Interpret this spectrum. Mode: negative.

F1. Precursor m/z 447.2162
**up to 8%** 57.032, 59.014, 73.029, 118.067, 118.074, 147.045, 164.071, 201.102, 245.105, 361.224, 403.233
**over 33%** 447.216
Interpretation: Fragments with one fitting formula: 118.067 C8H8N-, 73.029 C3H5O2-, 59.014 C2H3O2-. No confident formula. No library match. Energy setting: 27.5.

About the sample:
Species named by the depositors: Selaginella moellendorffii
Acquired on: Q Exactive
Study: Reference metabolome of Selaginella moellendorffii, several tissues, redundant spectra removed
